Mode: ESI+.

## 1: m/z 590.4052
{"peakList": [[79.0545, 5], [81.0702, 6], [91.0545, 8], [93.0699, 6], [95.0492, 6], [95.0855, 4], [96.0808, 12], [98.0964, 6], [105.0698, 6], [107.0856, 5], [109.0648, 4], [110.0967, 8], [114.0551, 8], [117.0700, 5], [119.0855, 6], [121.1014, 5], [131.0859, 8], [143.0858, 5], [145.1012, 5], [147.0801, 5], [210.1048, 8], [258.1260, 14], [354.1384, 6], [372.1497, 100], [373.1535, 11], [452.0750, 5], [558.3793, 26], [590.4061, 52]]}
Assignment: Neutral losses: CH4O to 558.3793. Low-mass fragments fit 131.0859 C10H11+, 121.1014 C9H13+, 119.0855 C9H11+, 114.0551 C5H8NO2+, 110.0967 C7H12N+, 107.0856 C8H11+, 105.0698 C8H9+, 98.0964 C6H12N+, 96.0808 C6H10N+, 95.0492 C6H7O+, 93.0699 C7H9+, 91.0545 C7H7+, 81.0702 C6H9+. tR 8.5 min.

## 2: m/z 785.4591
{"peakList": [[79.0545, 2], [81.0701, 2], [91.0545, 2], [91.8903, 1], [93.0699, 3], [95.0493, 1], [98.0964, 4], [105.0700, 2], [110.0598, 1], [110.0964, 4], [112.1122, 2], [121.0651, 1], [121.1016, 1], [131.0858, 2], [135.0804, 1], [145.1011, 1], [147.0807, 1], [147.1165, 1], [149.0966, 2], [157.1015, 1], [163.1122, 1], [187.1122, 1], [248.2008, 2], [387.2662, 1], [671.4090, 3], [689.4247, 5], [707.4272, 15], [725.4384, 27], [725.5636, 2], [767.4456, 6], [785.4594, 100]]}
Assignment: Neutral losses: C2H4O2 to 725.4384. Low-mass fragments fit 157.1015 C12H13+, 149.0966 C10H13O+, 131.0858 C10H11+, 112.1122 C7H14N+, 110.0964 C7H12N+, 105.0700 C8H9+, 98.0964 C6H12N+, 93.0699 C7H9+, 91.0545 C7H7+, 81.0701 C6H9+, 79.0545 C6H7+. tR 8.5 min.

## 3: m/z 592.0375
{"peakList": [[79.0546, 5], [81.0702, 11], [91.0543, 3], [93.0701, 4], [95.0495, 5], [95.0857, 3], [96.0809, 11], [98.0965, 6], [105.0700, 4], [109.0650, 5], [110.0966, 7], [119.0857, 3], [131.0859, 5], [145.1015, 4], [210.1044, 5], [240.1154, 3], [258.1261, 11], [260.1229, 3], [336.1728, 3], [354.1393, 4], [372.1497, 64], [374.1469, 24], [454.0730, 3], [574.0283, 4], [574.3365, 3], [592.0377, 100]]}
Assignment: Low-mass fragments fit 131.0859 C10H11+, 110.0966 C7H12N+, 109.0650 C7H9O+, 105.0700 C8H9+, 98.0965 C6H12N+, 96.0809 C6H10N+, 95.0495 C6H7O+, 93.0701 C7H9+, 81.0702 C6H9+, 79.0546 C6H7+. tR 8.5 min.

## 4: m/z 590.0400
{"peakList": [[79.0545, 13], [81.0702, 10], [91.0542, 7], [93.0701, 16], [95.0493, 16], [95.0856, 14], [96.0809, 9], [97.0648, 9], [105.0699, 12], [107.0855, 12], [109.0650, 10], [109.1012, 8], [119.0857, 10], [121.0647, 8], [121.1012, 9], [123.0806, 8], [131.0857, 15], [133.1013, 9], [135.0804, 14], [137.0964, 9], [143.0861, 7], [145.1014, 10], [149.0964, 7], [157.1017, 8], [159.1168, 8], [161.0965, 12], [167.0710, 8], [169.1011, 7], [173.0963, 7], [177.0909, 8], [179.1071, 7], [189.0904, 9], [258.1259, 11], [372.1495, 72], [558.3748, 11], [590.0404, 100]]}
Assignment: Low-mass fragments fit 169.1011 C13H13+, 167.0710 C9H11O3+, 159.1168 C12H15+, 157.1017 C12H13+, 149.0964 C10H13O+, 143.0861 C11H11+, 137.0964 C9H13O+, 135.0804 C9H11O+, 131.0857 C10H11+, 123.0806 C8H11O+, 121.1012 C9H13+, 121.0647 C8H9O+, 119.0857 C9H11+, 109.1012 C8H13+, 109.0650 C7H9O+, 107.0855 C8H11+, 105.0699 C8H9+, 97.0648 C6H9O+, 96.0809 C6H10N+, 95.0856 C7H11+, 95.0493 C6H7O+, 93.0701 C7H9+, 91.0542 C7H7+, 81.0702 C6H9+, 79.0545 C6H7+. tR 8.5 min.

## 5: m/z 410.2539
{"peakList": [[93.0700, 26, "C7H9+"], [95.0494, 41, "C6H7O+"], [95.0856, 43, "C7H11+"], [107.0856, 42, "C8H11+"], [109.0650, 31, "C7H9O+"], [119.0857, 42, "C9H11+"], [121.0649, 26, "C8H9O+"], [121.1012, 26, "C9H13+"], [133.1012, 40], [135.0804, 26, "C9H11O+"], [145.1016, 39], [147.0805, 26, "C10H11O+"], [157.1018, 28, "C12H13+"], [165.0914, 39, "C10H13O2+"], [171.1171, 28, "C13H15+"], [241.1238, 25], [255.1381, 35], [269.1538, 34], [283.1668, 27], [287.1644, 30], [297.1491, 28, "C19H21O3+"], [301.1438, 36], [315.1594, 71, "C19H23O4+ (loss of C3H13NO2)"], [315.1962, 32, "C20H27O3+ (loss of C2H9NO3)"], [329.1750, 31, "C20H25O4+ (loss of C2H11NO2)"], [333.1697, 38, "C19H25O5+ (loss of C3H11NO)"], [343.1545, 49], [343.1912, 35, "C21H27O4+ (loss of CH9NO2)"], [347.1857, 38, "C20H27O5+ (loss of C2H9NO)"], [357.1688, 31], [357.2070, 43, "C22H29O4+ (loss of 2 H2O + NH3)"], [361.1646, 80], [361.2025, 36, "C21H29O5+ (loss of CH7NO)"], [375.1799, 100], [375.2181, 56, "C22H31O5+ (loss of H2O + NH3)"], [393.1911, 68]]}
Assignment: Likely formula C22H32O6 ([M+NH4]+, ion C22H36NO6+). tR 8.6 min.

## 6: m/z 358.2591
{"peakList": [[81.0701, 23, "C6H9+"], [90.0550, 26], [93.0701, 28, "C7H9+"], [95.0855, 25, "C7H11+"], [107.0857, 27, "C8H11+"], [109.0649, 29, "C7H9O+"], [109.1013, 26, "C8H13+"], [119.0859, 26, "C9H11+"], [121.1011, 25, "C9H13+"], [133.1011, 26], [135.0804, 27, "C9H11O+"], [152.1435, 100, "C10H18N+"], [161.0963, 29, "C11H13O+"], [189.0911, 22, "C12H13O2+"], [189.1275, 24, "C13H17O+"], [194.1116, 26], [203.1073, 30], [207.1015, 28], [221.1173, 53], [231.1013, 30], [231.1380, 37], [235.1328, 23], [239.1277, 29], [245.1532, 23, "C16H21O2+"], [249.1122, 42], [259.1324, 22], [263.1642, 58, "C16H23O3+ (loss of C3H13NO2)"], [267.1231, 22], [277.1797, 30, "C17H25O3+ (loss of C2H11NO2)"], [291.1592, 62], [295.1904, 39, "C17H27O4+ (loss of C2H9NO)"], [305.1747, 25], [309.1333, 34], [309.1696, 53], [323.1853, 37], [326.2849, 42]]}
Assignment: Ion formula probably C19H36NO5+. tR 8.6 min.

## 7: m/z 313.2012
{"peakList": [[81.0701, 47, "C6H9+"], [93.0702, 46, "C7H9+"], [95.0857, 52, "C7H11+"], [105.0700, 76, "C8H9+"], [107.0857, 47, "C8H11+"], [109.0650, 52, "C7H9O+"], [109.1011, 39, "C8H13+"], [119.0857, 59, "C9H11+"], [121.1013, 52, "C9H13+"], [123.0805, 51, "C8H11O+"], [125.0964, 37, "C8H13O+"], [131.0857, 36, "C10H11+"], [133.1013, 64], [135.0806, 36, "C9H11O+"], [137.0599, 34, "C8H9O2+"], [147.1171, 62, "C11H15+"], [149.0965, 50, "C10H13O+"], [157.1013, 36, "C12H13+"], [159.1171, 34, "C12H15+"], [161.0964, 62, "C11H13O+"], [165.1278, 38, "C11H17O+"], [175.1123, 60], [179.1067, 42, "C11H15O2+"], [189.0910, 42], [193.1221, 36, "C12H17O2+"], [203.1069, 100], [217.1230, 34, "C14H17O2+ (loss of C3H12O3)"], [218.1260, 38], [220.1701, 83], [221.1170, 75], [235.1311, 42], [249.1850, 99, "C16H25O2+ (loss of CH2O2 + H2O)"], [263.1276, 49], [267.1970, 67], [277.1807, 90, "C17H25O3+ (loss of 2 H2O)"], [278.1470, 39]]}
Assignment: Ion formula probably C17H29O5+. tR 8.6 min.

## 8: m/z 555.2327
{"peakList": [[79.0545, 29, "C6H7+"], [81.0702, 13, "C6H9+"], [86.0965, 11, "C5H12N+"], [93.0699, 8, "C7H9+"], [97.0109, 13, "C5H5S+"], [107.0493, 59, "C7H7O+"], [107.0856, 9, "C8H11+"], [109.1013, 8, "C8H13+"], [111.0264, 18, "C6H7S+"], [128.0530, 17, "C6H10NS+"], [139.0211, 13, "C7H7OS+"], [141.0371, 18, "C7H9OS+"], [146.0093, 20], [153.0661, 21, "C7H9N2O2+"], [169.1337, 11, "C9H17N2O+"], [172.0251, 16], [173.0091, 46], [178.1228, 57, "C11H16NO+"], [180.1385, 94, "C11H18NO+"], [184.0731, 10, "C9H12O4+•"], [185.0379, 15], [206.1180, 66, "C12H16NO2+"], [207.1131, 10, "C11H15N2O2+"], [212.1106, 33, "C11H18NOS+"], [214.0357, 13], [222.1239, 9, "C11H16N3O2+"], [240.1055, 29, "C12H18NO2S+"], [244.0828, 100], [272.0777, 90, "C12H18NO2S2+"], [278.1139, 23, "C13H16N3O4+"], [285.1093, 36], [313.1042, 34], [341.0993, 38, "C15H21N2O3S2+"], [396.1422, 11, "C18H26N3O3S2+"], [424.1364, 90, "C19H26N3O4S2+"], [537.3969, 39]]}
Assignment: Tentatively CC=C1NC(=O)C2CCSSCCC=CC(CC(=O)NC(C(C)C)C(=O)N2)OC(=O)C(C(C)C)NC1=O or a related isomer (C25H38N4O6S2, [M+H]+). Likely class: Peptidomimetics. tR 8.7 min.

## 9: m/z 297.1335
{"peakList": [[81.0702, 27, "C6H9+"], [95.0492, 29, "C6H7O+"], [95.0857, 35, "C7H11+"], [107.0856, 37, "C8H11+"], [109.0649, 23, "C7H9O+"], [109.1016, 26, "C8H13+"], [115.0391, 50, "C5H7O3+"], [123.1170, 57, "C9H15+"], [131.0857, 23, "C10H11+"], [135.0806, 26, "C9H11O+"], [145.1012, 31], [149.0961, 23, "C10H13O+"], [159.1172, 38, "C12H15+"], [161.0966, 33, "C11H13O+"], [163.0756, 25, "C10H11O2+"], [163.1118, 27, "C11H15O+"], [173.0600, 89], [173.0962, 25, "C12H13O+"], [177.0913, 33, "C11H13O2+"], [187.1120, 37, "C13H15O+"], [189.0912, 41, "C12H13O2+"], [195.1016, 26, "C11H15O3+"], [205.0861, 85, "C12H13O3+ (loss of C3H8O3)"], [205.1224, 44, "C13H17O2+ (loss of C2H4O4)"], [215.1071, 26, "C14H15O2+ (loss of CH6O4)"], [219.1384, 37, "C14H19O2+ (loss of CH2O4)"], [219.1739, 26], [221.1170, 52, "C13H17O3+ (loss of C2H4O3)"], [237.1115, 100, "C13H17O4+ (loss of C2H4O2)"], [237.1474, 32], [247.1331, 30], [247.1696, 44], [265.1073, 59, "C14H17O5+ (loss of CH4O)"], [265.1438, 37], [279.1626, 27], [279.1954, 23]]}
Assignment: Likely formula C15H20O6 ([M+H]+, ion C15H21O6+). tR 8.7 min.

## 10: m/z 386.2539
{"peakList": [[87.0442, 32, "C4H7O2+"], [93.0699, 4, "C7H9+"], [95.0860, 4, "C7H11+"], [107.0855, 6, "C8H11+"], [109.0649, 4, "C7H9O+"], [119.0856, 4, "C9H11+"], [121.0649, 27, "C8H9O+"], [133.1015, 5], [135.0804, 5, "C9H11O+"], [149.0962, 4, "C10H13O+"], [161.0962, 5, "C11H13O+"], [163.0754, 11, "C10H11O2+"], [171.1169, 4, "C13H15+"], [177.1277, 45, "C12H17O+ (piece *Cc1cc(C)c(O)c(C(C)(C)C)c1)"], [207.1018, 100, "C12H15O3+"], [231.1376, 5], [259.1324, 6], [263.1646, 20], [277.1441, 4], [291.1599, 5, "C17H23O4+ (loss of C3H13NO2)"], [305.1390, 5], [305.1755, 5, "C18H25O4+ (loss of C2H11NO2)"], [313.1650, 16, "C16H25O6+ (piece *c1cc(CCC(=O)OCCOCCOCCO)cc(C)c1O)"], [319.1544, 7], [319.1914, 6, "C19H27O4+ (loss of CH9NO2)"], [337.1650, 11], [351.1812, 5]]}
Assignment: Likely Cc1cc(CCC(=O)OCCOCCOCCO)cc(C(C)(C)C)c1O (C20H32O6, [M+NH4]+). Likely class: Benzene and substituted derivatives. tR 8.7 min.
Candidates for C20H32O6 [M+NH4]+, with the chance of each: Cc1cc(CCC(=O)OCCOCCOCCO)cc(C(C)(C)C)c1O, p=76%; other, p=24%

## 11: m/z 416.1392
{"peakList": [[79.0544, 6, "C6H7+"], [81.0701, 14, "C6H9+"], [93.0700, 9, "C7H9+"], [95.0856, 5, "C7H11+"], [105.0700, 7, "C8H9+"], [107.0857, 7, "C8H11+"], [109.0649, 22, "C7H9O+"], [112.1122, 100, "C7H14N+"], [119.0856, 6, "C9H11+"], [126.0917, 10, "C7H12NO+"], [131.0858, 6, "C10H11+"], [133.1014, 11], [135.0804, 6, "C9H11O+"], [145.1016, 7], [149.0963, 7, "C10H13O+"], [159.0805, 5, "C11H11O+"], [159.1172, 6, "C12H15+"], [161.0963, 8, "C11H13O+"], [173.0964, 5, "C12H13O+"], [211.1124, 7, "C15H15O+"], [219.0575, 15, "C13H12ClO+"], [229.1228, 6, "C15H17O2+"], [243.1384, 7, "C16H19O2+"], [251.1451, 9], [261.1478, 7], [287.1205, 7, "C18H20ClO+"], [289.1434, 11, "C17H21O4+"], [303.1589, 5, "C18H23O4+"], [304.1472, 9, "C18H23ClNO+"], [307.1543, 6], [317.1388, 7], [321.1694, 6], [335.1497, 9], [339.1822, 6], [349.1633, 7], [367.1759, 23]]}
Assignment: Likely formula C20H27Cl2NO4 ([M+H]+, ion C20H28Cl2NO4+). This scan alone may not settle the call. tR 8.7 min.

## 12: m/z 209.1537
{"peakList": [[79.0542, 1, "C6H7+"], [81.0702, 1, "C6H9+"], [91.0543, 1, "C7H7+"], [93.0702, 3, "C7H9+"], [95.0491, 1, "C6H7O+"], [95.0857, 1, "C7H11+"], [97.0647, 1, "C6H9O+"], [107.0856, 5, "C8H11+"], [109.0647, 2, "C7H9O+"], [109.1012, 1, "C8H13+"], [121.0651, 2, "C8H9O+ (loss of C5H12O)"], [121.1013, 4, "C9H13+ (loss of C4H8O2)"], [125.0599, 1, "C7H9O2+ (loss of C6H12)"], [125.0964, 3, "C8H13O+ (loss of C5H8O)"], [131.0858, 3, "C10H11+ (loss of C3H10O2)"], [133.1017, 2], [135.0805, 5, "C9H11O+ (loss of C4H10O)"], [135.1169, 2, "C10H15+ (loss of C3H6O2)"], [149.0599, 28], [149.0962, 5, "C10H13O+ (loss of C3H8O)"], [149.1327, 5, "C11H17+ (loss of C2H4O2)"], [151.1119, 1, "C10H15O+ (loss of C3H6O)"], [153.0912, 10, "C9H13O2+ (loss of C4H8)"], [167.1067, 1, "C10H15O2+ (loss of C3H6)"], [173.1328, 2, "C13H17+ (loss of 2 H2O)"], [177.0915, 3], [191.1075, 2], [191.1430, 5, "C13H19O+ (loss of H2O)"], [209.1538, 100, "precursor"]]}
Assignment: The ion is C13H21O2+. Possibly formed in the source. tR 8.7 min.

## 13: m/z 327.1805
{"peakList": [[197.1536, 4, "C12H21O2+"], [207.1018, 100, "C12H15O3+"], [235.0968, 36], [253.1073, 30, "C13H17O5+ (loss of C4H10O)"]]}
Assignment: Likely formula C17H26O6 ([M+H]+, ion C17H27O6+). tR 8.7 min.

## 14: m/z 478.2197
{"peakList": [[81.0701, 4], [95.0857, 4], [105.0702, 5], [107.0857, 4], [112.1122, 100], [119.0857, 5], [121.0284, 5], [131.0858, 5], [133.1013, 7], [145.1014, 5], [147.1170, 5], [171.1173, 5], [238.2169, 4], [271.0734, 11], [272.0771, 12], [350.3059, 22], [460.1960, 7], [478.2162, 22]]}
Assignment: Low-mass fragments fit 131.0858 C10H11+, 112.1122 C7H14N+, 105.0702 C8H9+. Ranked ion formulas (unconfirmed): C21H37NO9P+ (87% of fragment height). tR 8.8 min.

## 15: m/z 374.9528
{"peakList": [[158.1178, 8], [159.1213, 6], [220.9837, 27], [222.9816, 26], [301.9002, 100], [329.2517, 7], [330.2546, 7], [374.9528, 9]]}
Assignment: Low-mass fragments fit 158.1178 C8H16NO2+. Ranked ion formulas (unconfirmed): C16H9BrClN2O2+ (48% of fragment height). tR 8.8 min.

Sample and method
Source given for the study: Ocean Environmental Samples
Instrument: Q Exactive
Study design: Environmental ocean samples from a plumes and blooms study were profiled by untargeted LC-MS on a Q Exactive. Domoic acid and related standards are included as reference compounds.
Method: Q Exactive LC-MS
Project: 220420 PlumesBlooms EnvMetabOrbi
Keywords: Ocean
